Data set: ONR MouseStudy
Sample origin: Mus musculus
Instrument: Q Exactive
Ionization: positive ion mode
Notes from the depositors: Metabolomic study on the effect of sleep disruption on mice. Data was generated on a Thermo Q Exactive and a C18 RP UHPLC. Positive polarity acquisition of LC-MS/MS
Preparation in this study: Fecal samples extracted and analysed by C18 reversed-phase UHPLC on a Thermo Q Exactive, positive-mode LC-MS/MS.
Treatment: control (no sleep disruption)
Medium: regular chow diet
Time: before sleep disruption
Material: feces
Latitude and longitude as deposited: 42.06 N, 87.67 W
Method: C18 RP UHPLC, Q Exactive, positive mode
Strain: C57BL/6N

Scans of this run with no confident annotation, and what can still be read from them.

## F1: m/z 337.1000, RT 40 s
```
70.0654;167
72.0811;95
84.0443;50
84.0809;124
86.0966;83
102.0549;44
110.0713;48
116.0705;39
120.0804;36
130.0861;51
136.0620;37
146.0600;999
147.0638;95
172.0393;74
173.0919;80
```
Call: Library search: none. Candidate ion formulas, none certain: C13H18N2NaO7+ 0.08. By mass alone: 86.0966 C5H12N+, 84.0809 C5H10N+, 84.0443 C4H6NO+, 72.0811 C4H10N+, 70.0654 C4H8N+. Possible markers: 70.0654 (proline immonium).

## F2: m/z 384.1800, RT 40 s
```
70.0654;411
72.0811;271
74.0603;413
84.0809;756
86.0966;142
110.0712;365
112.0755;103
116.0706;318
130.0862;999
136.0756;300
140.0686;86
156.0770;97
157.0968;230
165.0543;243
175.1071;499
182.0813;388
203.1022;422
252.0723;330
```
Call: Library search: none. No confident formula. By mass alone: 116.0706 C5H10NO2+, 86.0966 C5H12N+, 84.0809 C5H10N+, 74.0603 C3H8NO+, 72.0811 C4H10N+, 70.0654 C4H8N+. Possible markers: 84.0809 (lysine or pipecolate immonium), 70.0654 (proline immonium).

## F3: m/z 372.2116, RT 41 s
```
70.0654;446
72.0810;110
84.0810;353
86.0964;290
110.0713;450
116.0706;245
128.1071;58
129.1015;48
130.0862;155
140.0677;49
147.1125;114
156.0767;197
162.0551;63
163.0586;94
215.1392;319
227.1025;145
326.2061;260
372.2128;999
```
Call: Likely formula C17H29N3O6 ([M+H]+, ion C17H30N3O6+).
Peaks: 70.0654 = C4H8N+ | 72.0810 = C4H10N+ | 84.0810 = C5H10N+ | 86.0964 = C5H12N+ | 110.0713 = C5H8N3+ | 116.0706 = C5H10NO2+ | 128.1071 = C7H14NO+ | 129.1015 = C6H13N2O+ | 130.0862 = C6H12NO2+ | 147.1125 = C6H15N2O2+ | 156.0767 = C6H10N3O2+ | 162.0551 = C9H8NO2+ | 215.1392 = C10H19N2O3+ | 227.1025 = C10H15N2O4+ | 326.2061 = C16H28N3O4+ loss of CH2O2 | 372.2128 = precursor

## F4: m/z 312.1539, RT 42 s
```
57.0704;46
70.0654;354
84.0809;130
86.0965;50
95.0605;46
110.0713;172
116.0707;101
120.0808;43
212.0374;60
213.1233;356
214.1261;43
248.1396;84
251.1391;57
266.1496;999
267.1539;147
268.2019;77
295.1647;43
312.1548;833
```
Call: Likely formula C12H23N3O5 ([M+Na]+, ion C12H23N3NaO5+). Another ion of the same compound would help confirm this.
Peaks: 57.0704 = C4H9+ | 70.0654 = C4H8N+ | 84.0809 = C5H10N+ | 86.0965 = C5H12N+ | 95.0605 = C5H7N2+ | 110.0713 = C5H8N3+ | 116.0707 = C5H10NO2+ | 120.0808 = C8H10N+ | 213.1233 = C10H17N2O3+ loss of C2H6NNaO2 | 266.1496 = C11H21N3NaO3+ loss of CH2O2 | 312.1548 = precursor

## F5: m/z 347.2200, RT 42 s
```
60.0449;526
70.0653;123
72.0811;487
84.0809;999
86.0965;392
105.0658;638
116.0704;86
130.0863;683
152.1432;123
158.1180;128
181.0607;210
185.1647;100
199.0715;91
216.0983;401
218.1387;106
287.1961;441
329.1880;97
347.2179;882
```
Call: Best ion formula, uncertain: C16H31N2O6+. A better scan would help confirm this.
Peaks: 60.0449 = C2H6NO+ | 70.0653 = C4H8N+ | 72.0811 = C4H10N+ | 84.0809 = C5H10N+ | 86.0965 = C5H12N+ | 105.0658 = C3H9N2O2+ | 116.0704 = C5H10NO2+ | 130.0863 = C6H12NO2+ | 152.1432 = C10H18N+ | 158.1180 = C8H16NO2+ | 181.0607 = C8H9N2O3+ | 185.1647 = C10H21N2O+ | 218.1387 = C10H20NO4+ | 287.1961 = C14H27N2O4+ loss of C2H4O2 | 347.2179 = precursor

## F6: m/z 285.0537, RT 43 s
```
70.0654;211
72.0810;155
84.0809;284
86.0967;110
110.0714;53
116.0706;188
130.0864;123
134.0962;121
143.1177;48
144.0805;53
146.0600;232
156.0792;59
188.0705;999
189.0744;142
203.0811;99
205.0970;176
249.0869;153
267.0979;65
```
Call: Likely 3-(1H-indol-3-yl)-2-(sulfoamino)propanoic acid, O=C(O)C(Cc1c[nH]c2ccccc12)NS(=O)(=O)O (C11H12N2O5S, [M+H]+).
Peaks: 70.0654 = C4H8N+ | 84.0809 = C5H10N+ | 116.0706 = C5H10NO2+ | 134.0962 = C9H12N+ | 144.0805 = C10H10N+ | 146.0600 = C9H8NO+ | 188.0705 = C11H10NO2+ loss of H3NO3S | 203.0811 = C11H11N2O2+ loss of H2O3S | 205.0970 = C11H13N2O2+ loss of SO3
Ranked candidates for C11H12N2O5S [M+H]+: 3-(1H-indol-3-yl)-2-(sulfoamino)propanoic acid, O=C(O)C(Cc1c[nH]c2ccccc12)NS(=O)(=O)O (0.72) | other (0.28)

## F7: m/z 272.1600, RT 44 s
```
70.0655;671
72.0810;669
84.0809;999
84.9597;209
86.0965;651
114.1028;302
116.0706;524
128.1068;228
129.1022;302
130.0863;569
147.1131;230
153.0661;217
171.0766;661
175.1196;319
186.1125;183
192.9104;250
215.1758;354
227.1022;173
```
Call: Best ion formula, uncertain: C12H22N3O4+. Another ion of the same compound would help confirm this.
Peaks: 70.0655 = C4H8N+ | 72.0810 = C4H10N+ | 84.0809 = C5H10N+ | 86.0965 = C5H12N+ | 114.1028 = C5H12N3+ | 116.0706 = C5H10NO2+ | 128.1068 = C7H14NO+ | 129.1022 = C6H13N2O+ | 130.0863 = C6H12NO2+ | 147.1131 = C6H15N2O2+ | 153.0661 = C7H9N2O2+ | 171.0766 = C7H11N2O3+ | 186.1125 = C9H16NO3+ loss of C3H6N2O | 227.1022 = C10H15N2O4+ loss of C2H7N

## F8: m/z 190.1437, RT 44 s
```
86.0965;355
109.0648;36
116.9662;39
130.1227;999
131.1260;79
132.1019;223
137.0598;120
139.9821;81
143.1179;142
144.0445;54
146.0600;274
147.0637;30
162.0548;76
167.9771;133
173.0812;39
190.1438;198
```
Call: Likely formula C9H19NO3 ([M+H]+, ion C9H20NO3+).
Peaks: 86.0965 = C5H12N+ | 130.1227 = C7H16NO+ loss of C2H4O2 | 132.1019 = C6H14NO2+ loss of C3H6O | 190.1438 = precursor
Ranked candidates for C9H19NO3 [M+H]+: CCC(C)C(NC(C)CO)C(=O)O (0.21) | CC(C)CC(NC(C)CO)C(=O)O (0.20) | other (0.59)

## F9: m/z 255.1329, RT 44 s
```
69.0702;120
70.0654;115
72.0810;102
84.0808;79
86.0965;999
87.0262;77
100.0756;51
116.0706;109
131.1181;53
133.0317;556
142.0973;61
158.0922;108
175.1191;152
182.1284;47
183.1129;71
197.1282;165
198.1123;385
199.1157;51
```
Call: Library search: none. No confident formula. By mass alone: 116.0706 C5H10NO2+, 86.0965 C5H12N+, 84.0808 C5H10N+, 72.0810 C4H10N+, 70.0654 C4H8N+, 69.0702 C5H9+. Possible markers: 86.0965 (leucine or isoleucine immonium).

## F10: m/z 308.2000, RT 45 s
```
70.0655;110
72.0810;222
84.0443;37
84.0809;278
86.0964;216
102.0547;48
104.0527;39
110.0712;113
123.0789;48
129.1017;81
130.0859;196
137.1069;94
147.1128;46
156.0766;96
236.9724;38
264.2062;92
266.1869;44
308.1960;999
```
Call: Likely formula C16H25N3O3 ([M+H]+, ion C16H26N3O3+).
Peaks: 70.0655 = C4H8N+ | 72.0810 = C4H10N+ | 84.0443 = C4H6NO+ | 84.0809 = C5H10N+ | 86.0964 = C5H12N+ | 102.0547 = C4H8NO2+ | 110.0712 = C5H8N3+ | 123.0789 = C6H9N3+• | 129.1017 = C6H13N2O+ | 130.0859 = C6H12NO2+ | 137.1069 = C8H13N2+ | 147.1128 = C6H15N2O2+ | 156.0766 = C6H10N3O2+ | 264.2062 = C15H26N3O+ loss of CO2 | 266.1869 = C14H24N3O2+ loss of C2H2O | 308.1960 = precursor

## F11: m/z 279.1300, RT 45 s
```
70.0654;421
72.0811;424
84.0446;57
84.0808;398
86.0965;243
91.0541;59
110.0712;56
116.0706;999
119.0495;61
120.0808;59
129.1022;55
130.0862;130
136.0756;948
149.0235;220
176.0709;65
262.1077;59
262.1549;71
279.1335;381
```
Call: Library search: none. Candidate ion formulas, none certain: C9H19N4O6+ 0.24. By mass alone: 120.0808 C8H10N+, 116.0706 C5H10NO2+, 91.0541 C7H7+, 86.0965 C5H12N+, 84.0808 C5H10N+, 84.0446 C4H6NO+, 72.0811 C4H10N+, 70.0654 C4H8N+. Possible markers: 86.0965 (leucine or isoleucine immonium), 84.0808 (lysine or pipecolate immonium), 70.0654 (proline immonium).

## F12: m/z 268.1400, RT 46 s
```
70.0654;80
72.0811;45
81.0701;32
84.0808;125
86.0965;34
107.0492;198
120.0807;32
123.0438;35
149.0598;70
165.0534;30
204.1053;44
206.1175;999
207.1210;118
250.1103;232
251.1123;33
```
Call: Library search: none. No confident formula. By mass alone: 84.0808 C5H10N+, 70.0654 C4H8N+.

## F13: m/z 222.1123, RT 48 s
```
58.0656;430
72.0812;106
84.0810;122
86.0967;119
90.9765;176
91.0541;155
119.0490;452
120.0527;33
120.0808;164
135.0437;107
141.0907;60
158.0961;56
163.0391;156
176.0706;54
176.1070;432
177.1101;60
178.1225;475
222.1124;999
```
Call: Likely formula C12H15NO3 ([M+H]+, ion C12H16NO3+).
Peaks: 58.0656 = C3H8N+ | 72.0812 = C4H10N+ | 84.0810 = C5H10N+ | 86.0967 = C5H12N+ | 91.0541 = C7H7+ | 119.0490 = C8H7O+ | 120.0808 = C8H10N+ | 135.0437 = C8H7O2+ loss of C4H9NO | 141.0907 = C8H13O2+ loss of C4H3NO | 158.0961 = C11H12N+ loss of CH2O2 + H2O | 163.0391 = C9H7O3+ loss of C3H9N | 176.0706 = C10H10NO2+ loss of C2H6O | 176.1070 = C11H14NO+ loss of CH2O2 | 178.1225 = C11H16NO+ loss of CO2 | 222.1124 = precursor

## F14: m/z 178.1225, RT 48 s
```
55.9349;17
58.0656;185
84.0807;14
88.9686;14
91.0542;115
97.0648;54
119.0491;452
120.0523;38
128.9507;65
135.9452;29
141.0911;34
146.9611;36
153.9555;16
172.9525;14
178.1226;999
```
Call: Tentatively trimethyl(phenacyl)azanium, C[N+](C)(C)CC(=O)c1ccccc1 or a related isomer (C11H16NO, [M]+).
Peaks: 58.0656 = C3H8N+ | 91.0542 = C7H7+ loss of C4H9NO | 97.0648 = C6H9O+ loss of C5H7N | 119.0491 = C8H7O+ loss of C3H9N | 178.1226 = precursor
Ranked candidates for C11H16NO [M]+: trimethyl(phenacyl)azanium, C[N+](C)(C)CC(=O)c1ccccc1 (0.22) | other (0.78)

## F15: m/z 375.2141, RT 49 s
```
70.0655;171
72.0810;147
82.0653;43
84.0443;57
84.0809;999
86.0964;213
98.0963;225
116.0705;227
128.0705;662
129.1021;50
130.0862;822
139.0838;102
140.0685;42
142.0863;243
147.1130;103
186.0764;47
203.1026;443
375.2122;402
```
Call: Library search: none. Candidate ion formulas, none certain: C17H31N2O7+ 0.08. By mass alone: 116.0705 C5H10NO2+, 98.0963 C6H12N+, 86.0964 C5H12N+, 84.0809 C5H10N+, 84.0443 C4H6NO+, 72.0810 C4H10N+, 70.0655 C4H8N+. Possible markers: 86.0964 (leucine or isoleucine immonium), 84.0809 (lysine or pipecolate immonium), 70.0655 (proline immonium).
